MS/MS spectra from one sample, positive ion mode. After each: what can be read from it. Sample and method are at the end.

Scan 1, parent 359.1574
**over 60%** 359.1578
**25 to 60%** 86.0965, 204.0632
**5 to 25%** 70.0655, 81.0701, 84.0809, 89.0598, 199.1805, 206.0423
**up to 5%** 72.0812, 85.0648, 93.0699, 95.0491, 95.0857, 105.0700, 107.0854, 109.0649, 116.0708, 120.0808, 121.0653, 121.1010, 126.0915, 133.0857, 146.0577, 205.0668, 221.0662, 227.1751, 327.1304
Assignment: Likely formula C17H24N2O5 ([M+Na]+, ion C17H24N2NaO5+). This scan alone may not settle the call. Estimated probability 0.73. RT = 2.7 min.
Annotated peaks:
70.0655 = C4H8N+
72.0812 = C4H10N+
81.0701 = C6H9+
84.0809 = C5H10N+
85.0648 = C5H9O+
86.0965 = C5H12N+
93.0699 = C7H9+
95.0491 = C6H7O+
95.0857 = C7H11+
105.0700 = C8H9+
107.0854 = C8H11+
109.0649 = C7H9O+
116.0708 = C5H10NO2+
120.0808 = C8H10N+
121.0653 = C8H9O+
126.0915 = C7H12NO+
146.0577 = C7H9NNaO+
204.0632 = C9H11NNaO3+
206.0423 = C8H9NNaO4+
327.1304 = C16H20N2NaO4+ (CH4O lost)
359.1578 = C17H24N2NaO5+ precursor

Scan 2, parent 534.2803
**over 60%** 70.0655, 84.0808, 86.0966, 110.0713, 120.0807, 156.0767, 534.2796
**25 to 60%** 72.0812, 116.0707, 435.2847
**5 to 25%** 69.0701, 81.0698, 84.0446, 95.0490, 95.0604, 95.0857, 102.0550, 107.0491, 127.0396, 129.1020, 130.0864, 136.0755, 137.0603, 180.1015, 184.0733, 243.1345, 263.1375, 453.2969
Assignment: By mass alone: 127.0396 C6H7O3+, 120.0807 C8H10N+, 116.0707 C5H10NO2+, 102.0550 C4H8NO2+, 95.0857 C7H11+, 95.0604 C5H7N2+, 86.0966 C5H12N+, 84.0808 C5H10N+, 84.0446 C4H6NO+, 81.0698 C6H9+, 72.0812 C4H10N+, 70.0655 C4H8N+, 69.0701 C5H9+. Often a marker: 120.0807 (phenylalanine immonium), 84.0808 (lysine or pipecolate immonium), 84.0446 (glutamate or glutamine fragment); isomers are possible. RT = 2.7 min

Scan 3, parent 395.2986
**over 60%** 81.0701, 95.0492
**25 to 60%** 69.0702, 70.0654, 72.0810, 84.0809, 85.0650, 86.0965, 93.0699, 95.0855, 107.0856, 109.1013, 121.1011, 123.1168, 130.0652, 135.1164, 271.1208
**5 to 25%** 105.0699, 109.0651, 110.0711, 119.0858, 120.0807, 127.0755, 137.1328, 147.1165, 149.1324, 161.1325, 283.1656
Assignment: By mass alone: 161.1325 C12H17+, 149.1324 C11H17+, 147.1165 C11H15+, 137.1328 C10H17+, 135.1164 C10H15+, 130.0652 C9H8N+, 123.1168 C9H15+, 120.0807 C8H10N+, 119.0858 C9H11+, 110.0711 C5H8N3+, 109.1013 C8H13+, 109.0651 C7H9O+, 107.0856 C8H11+, 105.0699 C8H9+, 95.0855 C7H11+, 93.0699 C7H9+, 86.0965 C5H12N+, 84.0809 C5H10N+, 81.0701 C6H9+, 72.0810 C4H10N+, 70.0654 C4H8N+, 69.0702 C5H9+. Often a marker: 130.0652 (indole methylene), 120.0807 (phenylalanine immonium), 110.0711 (histidine immonium); isomers are possible. RT = 2.7 min

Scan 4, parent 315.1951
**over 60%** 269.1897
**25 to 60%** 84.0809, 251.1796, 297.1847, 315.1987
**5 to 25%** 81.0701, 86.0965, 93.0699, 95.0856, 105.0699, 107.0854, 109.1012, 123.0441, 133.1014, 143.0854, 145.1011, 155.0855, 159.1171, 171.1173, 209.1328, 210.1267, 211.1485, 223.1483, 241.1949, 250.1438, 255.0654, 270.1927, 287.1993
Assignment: Neutral losses: H2O to 297.1847, CH2O2 to 269.1897, CH2O2 + H2O to 251.1796, C2H2O3 to 241.1949. By mass alone: 171.1173 C13H15+, 159.1171 C12H15+, 155.0855 C12H11+, 145.1011 C11H13+, 143.0854 C11H11+, 109.1012 C8H13+, 107.0854 C8H11+, 105.0699 C8H9+, 95.0856 C7H11+, 93.0699 C7H9+, 86.0965 C5H12N+, 84.0809 C5H10N+, 81.0701 C6H9+. Often a marker: 84.0809 (lysine or pipecolate immonium); isomers are possible. RT = 2.7 min

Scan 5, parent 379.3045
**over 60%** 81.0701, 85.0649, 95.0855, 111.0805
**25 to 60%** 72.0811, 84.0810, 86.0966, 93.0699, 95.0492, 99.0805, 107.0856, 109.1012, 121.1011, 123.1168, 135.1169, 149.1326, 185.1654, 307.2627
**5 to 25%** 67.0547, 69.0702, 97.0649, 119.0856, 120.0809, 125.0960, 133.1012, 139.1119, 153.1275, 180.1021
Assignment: By mass alone: 149.1326 C11H17+, 135.1169 C10H15+, 123.1168 C9H15+, 120.0809 C8H10N+, 119.0856 C9H11+, 109.1012 C8H13+, 107.0856 C8H11+, 95.0855 C7H11+, 93.0699 C7H9+, 86.0966 C5H12N+, 84.0810 C5H10N+, 81.0701 C6H9+, 72.0811 C4H10N+, 69.0702 C5H9+, 67.0547 C5H7+. Often a marker: 120.0809 (phenylalanine immonium), 86.0966 (leucine or isoleucine immonium), 84.0810 (lysine or pipecolate immonium); isomers are possible. RT = 2.7 min

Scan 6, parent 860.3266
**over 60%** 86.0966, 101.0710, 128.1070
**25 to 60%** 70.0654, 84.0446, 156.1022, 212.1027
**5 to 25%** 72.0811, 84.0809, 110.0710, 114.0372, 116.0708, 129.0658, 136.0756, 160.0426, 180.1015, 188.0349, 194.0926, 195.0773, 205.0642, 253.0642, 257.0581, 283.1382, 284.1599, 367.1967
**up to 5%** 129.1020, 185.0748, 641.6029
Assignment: By mass alone: 156.1022 C8H14NO2+, 129.0658 C5H9N2O2+, 116.0708 C5H10NO2+, 110.0710 C5H8N3+, 101.0710 C4H9N2O+, 86.0966 C5H12N+, 84.0809 C5H10N+, 84.0446 C4H6NO+, 72.0811 C4H10N+, 70.0654 C4H8N+. Often a marker: 86.0966 (leucine or isoleucine immonium), 84.0809 (lysine or pipecolate immonium), 84.0446 (glutamate or glutamine fragment); isomers are possible. RT = 2.7 min

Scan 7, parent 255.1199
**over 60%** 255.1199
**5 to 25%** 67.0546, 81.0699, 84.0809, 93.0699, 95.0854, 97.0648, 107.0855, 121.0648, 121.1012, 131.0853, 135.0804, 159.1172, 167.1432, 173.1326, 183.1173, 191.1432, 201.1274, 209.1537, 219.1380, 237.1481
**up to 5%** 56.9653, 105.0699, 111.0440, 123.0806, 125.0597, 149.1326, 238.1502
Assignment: By mass alone: 131.0853 C10H11+, 105.0699 C8H9+, 95.0854 C7H11+, 93.0699 C7H9+, 84.0809 C5H10N+, 81.0699 C6H9+, 67.0546 C5H7+. Often a marker: 84.0809 (lysine or pipecolate immonium); isomers are possible. RT = 2.7 min

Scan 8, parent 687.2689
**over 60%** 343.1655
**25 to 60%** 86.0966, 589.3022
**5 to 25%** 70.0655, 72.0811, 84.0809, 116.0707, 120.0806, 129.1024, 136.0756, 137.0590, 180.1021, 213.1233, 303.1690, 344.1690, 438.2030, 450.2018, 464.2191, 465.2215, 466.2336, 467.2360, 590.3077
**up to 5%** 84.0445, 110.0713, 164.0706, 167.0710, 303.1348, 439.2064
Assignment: By mass alone: 120.0806 C8H10N+, 116.0707 C5H10NO2+, 86.0966 C5H12N+, 84.0809 C5H10N+, 72.0811 C4H10N+, 70.0655 C4H8N+. Often a marker: 86.0966 (leucine or isoleucine immonium), 70.0655 (proline immonium); isomers are possible. RT = 2.7 min

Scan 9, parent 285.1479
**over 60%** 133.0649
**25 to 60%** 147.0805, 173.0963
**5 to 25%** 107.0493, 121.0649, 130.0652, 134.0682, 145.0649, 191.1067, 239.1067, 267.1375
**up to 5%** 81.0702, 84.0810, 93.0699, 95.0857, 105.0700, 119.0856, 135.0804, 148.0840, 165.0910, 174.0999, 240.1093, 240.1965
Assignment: Likely formula C18H20O3 ([M+H]+, ion C18H21O3+). Estimated probability 0.78. RT = 2.7 min.
Annotated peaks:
105.0700 = C8H9+
107.0493 = C7H7O+
121.0649 = C8H9O+
133.0649 = C9H9O+
145.0649 = C10H9O+
147.0805 = C10H11O+
173.0963 = C12H13O+
191.1067 = C12H15O2+ (C6H6O lost)
239.1067 = C16H15O2+ (C2H6O lost)
267.1375 = C18H19O2+ (H2O lost)
Chance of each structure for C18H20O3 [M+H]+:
CC1c2cc(CCCO)ccc2OC1c1ccc(O)cc1 (10%)
CC(O)Cc1ccc2c(c1)C(C)C(c1ccc(O)cc1)O2 (4%)
other (86%)

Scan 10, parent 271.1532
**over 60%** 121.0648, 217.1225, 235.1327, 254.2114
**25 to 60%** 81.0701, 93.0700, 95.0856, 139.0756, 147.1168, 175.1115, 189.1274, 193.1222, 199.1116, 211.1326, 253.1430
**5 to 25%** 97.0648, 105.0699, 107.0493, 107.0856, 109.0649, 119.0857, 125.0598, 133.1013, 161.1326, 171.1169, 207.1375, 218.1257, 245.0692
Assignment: Neutral losses: H2O to 253.1430, 2 H2O to 235.1327, 3 H2O to 217.1225, C2H4O2 to 211.1326. By mass alone: 171.1169 C13H15+, 161.1326 C12H17+, 147.1168 C11H15+, 119.0857 C9H11+, 107.0856 C8H11+, 105.0699 C8H9+, 95.0856 C7H11+, 93.0700 C7H9+, 81.0701 C6H9+. RT = 2.7 min

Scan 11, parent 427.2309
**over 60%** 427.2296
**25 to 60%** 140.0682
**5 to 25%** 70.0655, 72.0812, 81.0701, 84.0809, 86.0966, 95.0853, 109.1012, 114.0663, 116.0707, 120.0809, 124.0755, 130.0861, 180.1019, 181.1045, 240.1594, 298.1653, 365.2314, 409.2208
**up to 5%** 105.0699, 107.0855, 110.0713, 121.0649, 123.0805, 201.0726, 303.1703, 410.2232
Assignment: Neutral losses: H2O to 409.2208. By mass alone: 120.0809 C8H10N+, 116.0707 C5H10NO2+, 109.1012 C8H13+, 107.0855 C8H11+, 105.0699 C8H9+, 95.0853 C7H11+, 86.0966 C5H12N+, 84.0809 C5H10N+, 81.0701 C6H9+, 72.0812 C4H10N+, 70.0655 C4H8N+. Often a marker: 120.0809 (phenylalanine immonium), 86.0966 (leucine or isoleucine immonium), 84.0809 (lysine or pipecolate immonium); isomers are possible. Candidate ion formulas, none certain: C21H32N4NaO4+, score 0.12. RT = 2.7 min

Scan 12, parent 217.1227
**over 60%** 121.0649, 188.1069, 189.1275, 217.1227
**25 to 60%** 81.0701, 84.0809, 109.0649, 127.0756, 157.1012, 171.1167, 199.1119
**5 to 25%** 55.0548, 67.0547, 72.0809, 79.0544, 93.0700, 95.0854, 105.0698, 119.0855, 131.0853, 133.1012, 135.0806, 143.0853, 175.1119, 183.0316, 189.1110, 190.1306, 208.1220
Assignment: The ion at 109.0649 would be the monomer if this is a proton-bound dimer. Neutral losses: H2O to 199.1119, CO to 189.1275, CH2O2 to 171.1167, C2H4O2 to 157.1012. By mass alone: 171.1167 C13H15+, 157.1012 C12H13+, 143.0853 C11H11+, 131.0853 C10H11+, 119.0855 C9H11+, 105.0698 C8H9+, 95.0854 C7H11+, 93.0700 C7H9+, 84.0809 C5H10N+, 81.0701 C6H9+, 79.0544 C6H7+, 72.0809 C4H10N+, 67.0547 C5H7+, 55.0548 C4H7+. Often a marker: 84.0809 (lysine or pipecolate immonium); isomers are possible. RT = 2.8 min

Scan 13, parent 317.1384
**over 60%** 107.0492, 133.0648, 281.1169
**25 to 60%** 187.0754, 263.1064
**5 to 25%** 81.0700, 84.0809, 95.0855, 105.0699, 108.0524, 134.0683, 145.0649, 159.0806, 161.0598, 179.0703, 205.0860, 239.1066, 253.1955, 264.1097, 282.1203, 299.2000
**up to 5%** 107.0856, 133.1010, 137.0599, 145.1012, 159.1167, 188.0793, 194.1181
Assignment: Likely formula C18H20O5 ([M+H]+, ion C18H21O5+). Estimated probability 0.76. RT = 2.8 min.
Annotated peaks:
81.0700 = C6H9+
95.0855 = C7H11+
105.0699 = C8H9+
107.0492 = C7H7O+
107.0856 = C8H11+
133.0648 = C9H9O+
137.0599 = C8H9O2+
145.0649 = C10H9O+
145.1012 = C11H13+
159.0806 = C11H11O+
159.1167 = C12H15+
161.0598 = C10H9O2+
179.0703 = C10H11O3+
187.0754 = C12H11O2+
205.0860 = C12H13O3+
239.1066 = C16H15O2+ (C2H6O3 lost)
263.1064 = C18H15O2+ (3 H2O lost)
281.1169 = C18H17O3+ (2 H2O lost)

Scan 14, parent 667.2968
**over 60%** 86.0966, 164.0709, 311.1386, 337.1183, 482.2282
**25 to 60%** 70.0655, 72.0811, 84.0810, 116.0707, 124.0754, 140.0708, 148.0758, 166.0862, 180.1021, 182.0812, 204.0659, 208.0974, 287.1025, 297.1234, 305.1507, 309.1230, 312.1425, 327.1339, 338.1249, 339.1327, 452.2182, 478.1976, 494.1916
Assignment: Likely formula C34H42N4O10 ([M+H]+, ion C34H43N4O10+). This scan alone may not settle the call. Estimated probability 0.72. RT = 2.8 min.
Annotated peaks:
70.0655 = C4H8N+
72.0811 = C4H10N+
84.0810 = C5H10N+
86.0966 = C5H12N+
116.0707 = C5H10NO2+
124.0754 = C7H10NO+
140.0708 = C7H10NO2+
148.0758 = C9H10NO+
164.0709 = C9H10NO2+
166.0862 = C9H12NO2+
180.1021 = C10H14NO2+
182.0812 = C9H12NO3+
204.0659 = C11H10NO3+
208.0974 = C11H14NO3+
287.1025 = C15H15N2O4+
297.1234 = C17H17N2O3+
305.1507 = C16H21N2O4+
309.1230 = C18H17N2O3+
311.1386 = C18H19N2O3+
327.1339 = C18H19N2O4+
337.1183 = C19H17N2O4+
338.1249 = C16H20NO7+
339.1327 = C19H19N2O4+
452.2182 = C25H30N3O5+
478.1976 = C26H28N3O6+
482.2282 = C26H32N3O6+
494.1916 = C26H28N3O7+
Chance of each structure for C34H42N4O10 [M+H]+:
Cc1c(C=O)[nH]c(Cc2[nH]c3c(c2C)C(=O)C(C(=O)O)C3c2[nH]c(CC3NC(=O)C(C(O)CO)C3C)c(C)c2CCC(=O)O)c1CCO (in silico) (8%)
COC(=O)C1C(=O)C2=C(C)C(CC3NC(=O)C(C)=C3CCO)=NC2C1c1[nH]c(CC2NC(=O)C(C(O)CO)=C2C)c(C)c1CCC(=O)O (3%)
other (89%)

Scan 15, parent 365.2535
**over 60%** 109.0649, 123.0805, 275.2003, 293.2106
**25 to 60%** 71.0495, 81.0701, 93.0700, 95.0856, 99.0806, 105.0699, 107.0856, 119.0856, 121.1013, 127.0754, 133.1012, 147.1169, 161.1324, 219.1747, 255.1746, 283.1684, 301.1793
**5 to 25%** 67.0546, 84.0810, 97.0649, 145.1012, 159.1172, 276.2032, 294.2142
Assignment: By mass alone: 161.1324 C12H17+, 159.1172 C12H15+, 147.1169 C11H15+, 145.1012 C11H13+, 119.0856 C9H11+, 107.0856 C8H11+, 105.0699 C8H9+, 95.0856 C7H11+, 93.0700 C7H9+, 84.0810 C5H10N+, 81.0701 C6H9+, 71.0495 C4H7O+, 67.0546 C5H7+. Often a marker: 84.0810 (lysine or pipecolate immonium); isomers are possible. RT = 2.8 min

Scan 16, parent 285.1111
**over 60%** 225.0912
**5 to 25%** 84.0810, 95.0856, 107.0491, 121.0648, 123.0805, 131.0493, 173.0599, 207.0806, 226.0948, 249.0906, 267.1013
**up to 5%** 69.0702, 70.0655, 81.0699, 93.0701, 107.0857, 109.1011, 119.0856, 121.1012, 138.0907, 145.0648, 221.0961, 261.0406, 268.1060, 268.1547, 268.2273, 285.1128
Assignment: Tentative composition C15H18NaO4+. Another ion of the same compound would help confirm this. Estimated probability 0.67. RT = 2.8 min.
Annotated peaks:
95.0856 = C7H11+
107.0491 = C7H7O+
107.0857 = C8H11+
121.0648 = C8H9O+
123.0805 = C8H11O+
131.0493 = C9H7O+
173.0599 = C11H9O2+
207.0806 = C15H11O+ (H7NaO3 lost)
225.0912 = C15H13O2+ (H5NaO2 lost)
285.1128 = C15H18NaO4+ precursor

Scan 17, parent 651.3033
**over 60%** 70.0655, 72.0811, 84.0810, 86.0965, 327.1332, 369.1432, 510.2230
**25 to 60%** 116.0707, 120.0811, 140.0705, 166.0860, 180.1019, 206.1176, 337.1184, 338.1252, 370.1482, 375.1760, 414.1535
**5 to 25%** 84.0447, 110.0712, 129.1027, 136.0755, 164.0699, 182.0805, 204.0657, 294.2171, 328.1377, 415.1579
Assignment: Likely formula C34H42N4O9 ([M+H]+, ion C34H43N4O9+). This scan alone may not settle the call. Estimated probability 0.75. RT = 2.8 min.
Annotated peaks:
70.0655 = C4H8N+
72.0811 = C4H10N+
84.0447 = C4H6NO+
84.0810 = C5H10N+
86.0965 = C5H12N+
110.0712 = C5H8N3+
116.0707 = C5H10NO2+
120.0811 = C8H10N+
129.1027 = C6H13N2O+
136.0755 = C8H10NO+
140.0705 = C7H10NO2+
164.0699 = C9H10NO2+
166.0860 = C9H12NO2+
180.1019 = C10H14NO2+
182.0805 = C9H12NO3+
204.0657 = C11H10NO3+
206.1176 = C12H16NO2+
294.2171 = C16H28N3O2+
327.1332 = C18H19N2O4+
337.1184 = C19H17N2O4+
338.1252 = C16H20NO7+
369.1432 = C20H21N2O5+
375.1760 = C16H27N2O8+
415.1579 = C17H25N3O9+•
510.2230 = C27H32N3O7+
Chance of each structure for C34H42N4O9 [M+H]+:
COC(=O)C1C(=O)c2c([nH]c(CC3NC(=O)C(C)=C3CCO)c2C)C1c1[nH]c(CC2NC(=O)C(CCO)=C2C)c(C)c1CCC(=O)O (in silico) (12%)
other (88%)

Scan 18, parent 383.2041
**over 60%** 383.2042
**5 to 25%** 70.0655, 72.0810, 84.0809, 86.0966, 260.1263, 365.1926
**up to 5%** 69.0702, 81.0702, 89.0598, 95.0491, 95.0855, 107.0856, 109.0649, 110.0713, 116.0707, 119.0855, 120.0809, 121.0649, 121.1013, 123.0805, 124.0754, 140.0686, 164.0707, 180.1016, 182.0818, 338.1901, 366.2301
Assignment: Neutral losses: H2O to 365.1926. By mass alone: 120.0809 C8H10N+, 119.0855 C9H11+, 116.0707 C5H10NO2+, 107.0856 C8H11+, 95.0855 C7H11+, 89.0598 C4H9O2+, 86.0966 C5H12N+, 84.0809 C5H10N+, 81.0702 C6H9+, 72.0810 C4H10N+, 70.0655 C4H8N+, 69.0702 C5H9+. Often a marker: 89.0598 (polyethylene glycol unit), 86.0966 (leucine or isoleucine immonium), 84.0809 (lysine or pipecolate immonium); isomers are possible. RT = 2.8 min

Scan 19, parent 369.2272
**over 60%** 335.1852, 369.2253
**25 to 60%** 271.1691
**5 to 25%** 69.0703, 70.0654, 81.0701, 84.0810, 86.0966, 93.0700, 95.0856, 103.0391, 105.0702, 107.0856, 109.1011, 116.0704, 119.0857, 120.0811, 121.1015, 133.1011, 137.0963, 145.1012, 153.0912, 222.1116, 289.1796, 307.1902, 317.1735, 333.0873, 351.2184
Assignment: By mass alone: 145.1012 C11H13+, 120.0811 C8H10N+, 119.0857 C9H11+, 116.0704 C5H10NO2+, 109.1011 C8H13+, 107.0856 C8H11+, 105.0702 C8H9+, 103.0391 C4H7O3+, 95.0856 C7H11+, 93.0700 C7H9+, 86.0966 C5H12N+, 84.0810 C5H10N+, 81.0701 C6H9+, 70.0654 C4H8N+, 69.0703 C5H9+. Often a marker: 84.0810 (lysine or pipecolate immonium); isomers are possible. RT = 2.8 min

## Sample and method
Source: Mus musculus
MS platform: Q Exactive
Study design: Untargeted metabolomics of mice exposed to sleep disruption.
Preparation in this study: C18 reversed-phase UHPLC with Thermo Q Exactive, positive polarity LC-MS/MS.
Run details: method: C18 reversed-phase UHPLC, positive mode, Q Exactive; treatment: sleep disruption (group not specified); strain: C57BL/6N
Project: ONR MouseStudy
Keywords: Sleep disruption
